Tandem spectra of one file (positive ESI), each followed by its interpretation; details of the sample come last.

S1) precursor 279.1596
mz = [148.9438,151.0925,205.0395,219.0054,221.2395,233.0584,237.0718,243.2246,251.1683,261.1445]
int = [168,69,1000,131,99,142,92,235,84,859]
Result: Tentative composition C16H23O4+. Some main peaks are unassigned, so the spectrum may be mixed. Observed at 0.1 min.

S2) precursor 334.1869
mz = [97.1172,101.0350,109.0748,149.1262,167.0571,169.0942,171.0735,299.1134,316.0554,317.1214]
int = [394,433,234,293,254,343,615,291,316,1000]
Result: Fragments with one fitting formula: 101.0350 C3H5N2O2+. Observed at 0.3 min.

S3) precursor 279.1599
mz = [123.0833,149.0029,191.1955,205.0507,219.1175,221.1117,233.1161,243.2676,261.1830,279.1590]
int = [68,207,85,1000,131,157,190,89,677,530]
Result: Ion formula C16H23O4+; adduct and structure open. This scan alone may not settle the call. Some main peaks are unassigned, so the spectrum may be mixed. Observed at 0.4 min.

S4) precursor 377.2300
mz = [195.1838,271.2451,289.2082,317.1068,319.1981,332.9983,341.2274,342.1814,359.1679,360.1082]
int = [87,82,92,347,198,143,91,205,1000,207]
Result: Tentative composition C20H34NaO5+. This scan alone may not settle the call. Some main peaks are unassigned, so the spectrum may be mixed. Observed at 0.4 min.

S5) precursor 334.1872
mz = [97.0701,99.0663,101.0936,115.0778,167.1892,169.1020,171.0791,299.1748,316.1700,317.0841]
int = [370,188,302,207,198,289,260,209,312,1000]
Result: Fragments with one fitting formula: 99.0663 C3H7N4+. Observed at 0.5 min.

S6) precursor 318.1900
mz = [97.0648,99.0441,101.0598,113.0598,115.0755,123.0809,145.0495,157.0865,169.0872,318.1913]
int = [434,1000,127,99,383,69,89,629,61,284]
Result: Ion C15H28NO6+, likely [M+NH4]+ of C15H24O6; structure open. Estimated probability 0.87. Observed at 0.5 min.
Assigned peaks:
318.1913: precursor
169.0872: C9H13O3+ loss of C6H15NO3
157.0865: C8H13O3+ loss of C7H15NO3
145.0495: C6H9O4+ loss of C9H19NO2
123.0809: C8H11O+ loss of C7H17NO5
115.0755: C6H11O2+
113.0598: C6H9O2+
101.0598: C5H9O2+
99.0441: C5H7O2+
97.0648: C6H9O+
Structure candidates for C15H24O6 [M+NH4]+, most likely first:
CC=COC1C(C2COC(C)(C)O2)OC2OC(C)(C)OC21: 11%
something else: 89%

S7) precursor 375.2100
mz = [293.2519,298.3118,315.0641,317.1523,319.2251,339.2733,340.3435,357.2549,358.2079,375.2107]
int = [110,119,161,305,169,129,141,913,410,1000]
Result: No confident match or formula. Observed at 0.5 min.

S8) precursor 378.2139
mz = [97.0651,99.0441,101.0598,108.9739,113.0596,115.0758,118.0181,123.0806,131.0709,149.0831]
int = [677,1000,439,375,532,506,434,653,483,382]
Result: Tentative composition C17H32NO8+. This scan alone may not settle the call. Estimated probability 0.63. Observed at 0.5 min.
Assigned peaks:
131.0709: C6H11O3+
123.0806: C8H11O+
115.0758: C6H11O2+
113.0596: C6H9O2+
101.0598: C5H9O2+
99.0441: C5H7O2+
97.0651: C6H9O+

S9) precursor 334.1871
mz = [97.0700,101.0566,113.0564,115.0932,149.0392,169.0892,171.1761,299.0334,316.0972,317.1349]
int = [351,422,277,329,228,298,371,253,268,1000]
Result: No confident match or formula. Observed at 0.7 min.

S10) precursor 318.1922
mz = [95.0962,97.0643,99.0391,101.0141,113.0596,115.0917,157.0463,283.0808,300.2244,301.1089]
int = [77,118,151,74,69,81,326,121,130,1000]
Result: Ion formula C15H28NO6+; adduct and structure open. This scan alone may not settle the call. Some main peaks are unassigned, so the spectrum may be mixed. Observed at 0.7 min.

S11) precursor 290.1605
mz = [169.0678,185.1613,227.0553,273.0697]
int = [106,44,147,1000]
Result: Ion formula C13H24NO6+; adduct and structure open. This scan alone may not settle the call. Some main peaks are unassigned, so the spectrum may be mixed. Observed at 0.7 min.

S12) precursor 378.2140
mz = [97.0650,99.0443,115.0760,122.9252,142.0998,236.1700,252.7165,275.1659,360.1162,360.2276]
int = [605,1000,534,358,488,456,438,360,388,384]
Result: Tentative composition C17H32NO8+. This scan alone may not settle the call. Observed at 0.8 min.

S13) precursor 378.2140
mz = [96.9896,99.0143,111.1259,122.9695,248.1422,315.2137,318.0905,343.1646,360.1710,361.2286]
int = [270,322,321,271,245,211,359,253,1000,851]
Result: Tentative composition C17H32NO8+. This scan alone may not settle the call. Some main peaks are unassigned, so the spectrum may be mixed. Observed at 0.8 min.

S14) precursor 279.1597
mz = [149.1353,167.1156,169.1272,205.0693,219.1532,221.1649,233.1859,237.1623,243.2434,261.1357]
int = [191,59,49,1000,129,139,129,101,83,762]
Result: Ion formula C16H23O4+; adduct and structure open. This scan alone may not settle the call. Some main peaks are unassigned, so the spectrum may be mixed. Observed at 0.8 min.

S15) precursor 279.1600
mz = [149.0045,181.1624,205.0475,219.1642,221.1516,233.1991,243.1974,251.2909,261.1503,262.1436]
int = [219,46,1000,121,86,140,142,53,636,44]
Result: Tentative composition C16H23O4+. This scan alone may not settle the call. Some main peaks are unassigned, so the spectrum may be mixed. Observed at 1.0 min.

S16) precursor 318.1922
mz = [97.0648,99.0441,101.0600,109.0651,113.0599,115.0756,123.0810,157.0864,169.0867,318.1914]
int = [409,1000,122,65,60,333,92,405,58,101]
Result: Ion C15H28NO6+, likely [M+NH4]+ of C15H24O6; structure open. Estimated probability 0.88. Observed at 1.1 min.
Assigned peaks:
318.1914: precursor
169.0867: C9H13O3+ loss of C6H15NO3
157.0864: C8H13O3+ loss of C7H15NO3
123.0810: C8H11O+ loss of C7H17NO5
115.0756: C6H11O2+
113.0599: C6H9O2+
109.0651: C7H9O+
101.0600: C5H9O2+
99.0441: C5H7O2+
97.0648: C6H9O+
Structure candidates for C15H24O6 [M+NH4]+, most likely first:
CC=COC1C(C2COC(C)(C)O2)OC2OC(C)(C)OC21: 11%
something else: 89%

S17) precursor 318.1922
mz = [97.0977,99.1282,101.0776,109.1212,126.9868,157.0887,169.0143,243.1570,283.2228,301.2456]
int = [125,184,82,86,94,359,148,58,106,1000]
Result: Ion formula C15H28NO6+; adduct and structure open. This scan alone may not settle the call. Some main peaks are unassigned, so the spectrum may be mixed. Observed at 1.2 min.

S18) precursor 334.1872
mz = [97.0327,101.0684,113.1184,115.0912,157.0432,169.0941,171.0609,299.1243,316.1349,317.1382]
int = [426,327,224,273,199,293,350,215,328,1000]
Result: No annotation. Observed at 1.3 min.

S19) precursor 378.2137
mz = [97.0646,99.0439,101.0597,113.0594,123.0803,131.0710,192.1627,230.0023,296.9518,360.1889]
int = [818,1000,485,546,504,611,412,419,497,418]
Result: Tentative composition C17H32NO8+. This scan alone may not settle the call. Estimated probability 0.70. Observed at 1.3 min.
Assigned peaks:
131.0710: C6H11O3+
123.0803: C8H11O+
113.0594: C6H9O2+
101.0597: C5H9O2+
99.0439: C5H7O2+
97.0646: C6H9O+

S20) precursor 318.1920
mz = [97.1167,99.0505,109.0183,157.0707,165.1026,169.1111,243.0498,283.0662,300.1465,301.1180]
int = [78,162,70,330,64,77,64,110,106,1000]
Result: Ion formula C15H28NO6+; adduct and structure open. This scan alone may not settle the call. Some main peaks are unassigned, so the spectrum may be mixed. Observed at 1.4 min.

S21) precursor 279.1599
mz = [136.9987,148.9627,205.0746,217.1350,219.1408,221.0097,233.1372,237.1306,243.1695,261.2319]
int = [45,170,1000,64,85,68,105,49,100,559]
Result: Ion formula C16H23O4+; adduct and structure open. This scan alone may not settle the call. Some main peaks are unassigned, so the spectrum may be mixed. Observed at 1.4 min.

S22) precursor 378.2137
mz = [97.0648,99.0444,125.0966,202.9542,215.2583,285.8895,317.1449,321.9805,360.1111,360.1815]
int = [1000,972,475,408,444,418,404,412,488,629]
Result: Tentative composition C17H32NO8+. This scan alone may not settle the call. Observed at 1.5 min.

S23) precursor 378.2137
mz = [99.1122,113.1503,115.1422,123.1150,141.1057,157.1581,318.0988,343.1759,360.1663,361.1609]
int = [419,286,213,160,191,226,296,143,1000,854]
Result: Tentative composition C17H32NO8+. This scan alone may not settle the call. Some main peaks are unassigned, so the spectrum may be mixed. Observed at 1.6 min.

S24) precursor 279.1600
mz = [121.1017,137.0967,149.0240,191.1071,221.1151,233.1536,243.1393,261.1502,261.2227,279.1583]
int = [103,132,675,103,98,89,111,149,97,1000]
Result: Ion C16H23O4+, likely [M+H]+ of C16H22O4; structure open. Estimated probability 0.85. Observed at 1.8 min.
Assigned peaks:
279.1583: precursor
243.1393: C16H19O2+ loss of 2 H2O
233.1536: C15H21O2+ loss of CH2O2
191.1071: C12H15O2+ loss of C4H8O2
149.0240: C8H5O3+ loss of C8H18O
137.0967: C9H13O+ loss of C7H10O3
121.1017: C9H13+ loss of C7H10O4
Structure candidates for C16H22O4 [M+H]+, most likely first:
Dibutyl phthalate, CCCCOC(=O)c1ccccc1C(=O)OCCCC: 12%
something else: 88%

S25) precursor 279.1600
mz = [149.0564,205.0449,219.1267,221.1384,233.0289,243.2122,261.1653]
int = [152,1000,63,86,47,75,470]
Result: Ion formula C16H23O4+; adduct and structure open. This scan alone may not settle the call. Some main peaks are unassigned, so the spectrum may be mixed. Observed at 1.8 min.

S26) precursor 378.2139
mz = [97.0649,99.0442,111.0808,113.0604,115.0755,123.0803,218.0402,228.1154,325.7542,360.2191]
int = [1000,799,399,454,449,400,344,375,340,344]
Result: Tentative composition C17H32NO8+. This scan alone may not settle the call. Estimated probability 0.57. Observed at 1.8 min.
Assigned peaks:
228.1154: C15H16O2+•
123.0803: C8H11O+
115.0755: C6H11O2+
113.0604: C6H9O2+
111.0808: C7H11O+
99.0442: C5H7O2+
97.0649: C6H9O+

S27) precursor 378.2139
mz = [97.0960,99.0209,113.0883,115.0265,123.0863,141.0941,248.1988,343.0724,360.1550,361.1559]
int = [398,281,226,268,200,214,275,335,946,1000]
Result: Tentative composition C18H28N5O4+. This scan alone may not settle the call. Observed at 1.8 min.

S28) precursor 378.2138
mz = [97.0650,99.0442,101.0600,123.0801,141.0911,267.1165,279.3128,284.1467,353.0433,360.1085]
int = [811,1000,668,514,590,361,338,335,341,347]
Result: Tentative composition C17H32NO8+. This scan alone may not settle the call. Estimated probability 0.72. Observed at 2.0 min.
Assigned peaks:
141.0911: C8H13O2+
123.0801: C8H11O+
101.0600: C5H9O2+
99.0442: C5H7O2+
97.0650: C6H9O+

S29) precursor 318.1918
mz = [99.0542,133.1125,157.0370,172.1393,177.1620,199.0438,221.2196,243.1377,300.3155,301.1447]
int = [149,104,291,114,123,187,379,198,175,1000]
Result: Ion formula C15H28NO6+; adduct and structure open. This scan alone may not settle the call. Some main peaks are unassigned, so the spectrum may be mixed. Observed at 2.2 min.

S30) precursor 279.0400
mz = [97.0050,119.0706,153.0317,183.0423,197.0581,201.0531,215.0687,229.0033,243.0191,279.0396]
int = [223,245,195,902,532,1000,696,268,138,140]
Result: Tentative formulas, best first: C6H17O8P2+ (score 0.69, explains 87%). If right, neutral C6H16O8P2, [M+H]+. If C6H17O8P2+: assigned ions: 243.0191 C6H13O6P2+, 229.0033 C5H11O6P2+, 197.0581 C6H14O5P+, 183.0423 C5H12O5P+, 153.0317 C4H10O4P+, 119.0706 C5H11O3+, 97.0050 CH6O3P+. Precursor loses 2 H2O to 243.0191. Observed at 2.2 min.

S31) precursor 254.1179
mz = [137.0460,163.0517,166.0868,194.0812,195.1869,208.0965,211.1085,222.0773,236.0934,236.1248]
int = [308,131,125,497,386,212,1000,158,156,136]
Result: Unassigned. Observed at 2.2 min.

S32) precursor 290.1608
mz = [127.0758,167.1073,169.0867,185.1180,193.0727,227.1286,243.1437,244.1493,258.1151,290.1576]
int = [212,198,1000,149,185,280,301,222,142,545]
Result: Fragments with one fitting formula: 169.0867 C9H13O3+, 167.1073 C10H15O2+, 127.0758 C7H11O2+. Observed at 2.3 min.

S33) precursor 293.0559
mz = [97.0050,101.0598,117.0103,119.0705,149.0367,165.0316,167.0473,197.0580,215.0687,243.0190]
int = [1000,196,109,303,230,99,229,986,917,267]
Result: Tentative formulas, best first: C7H19O8P2+ (score 0.14, explains 97%). Fragments with one fitting formula: 119.0705 C5H11O3+, 101.0598 C5H9O2+. Observed at 2.3 min.

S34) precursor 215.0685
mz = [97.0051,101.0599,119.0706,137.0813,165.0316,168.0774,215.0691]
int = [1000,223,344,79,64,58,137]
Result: Tentative composition C6H16O6P+. Likely class: Organic phosphonic acids and derivatives. Estimated probability 0.68. Observed at 2.3 min.
Assigned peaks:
215.0691: precursor
165.0316: C5H10O4P+ loss of CH6O2
119.0706: C5H11O3+ loss of CH5O3P
101.0599: C5H9O2+ loss of CH7O4P
97.0051: CH6O3P+ loss of C5H10O3

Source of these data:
Source: Homo sapiens
Mass spectrometer: LTQ Velos ETD
Method: LC-MS/MS lipidomics, positive mode
Clinical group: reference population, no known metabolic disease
Material: cerebrospinal fluid
Project: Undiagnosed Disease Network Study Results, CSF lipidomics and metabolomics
Keywords: metabolomics, lipidomics, rare disease, cerebrospinal fluid, undiagnosed diseases
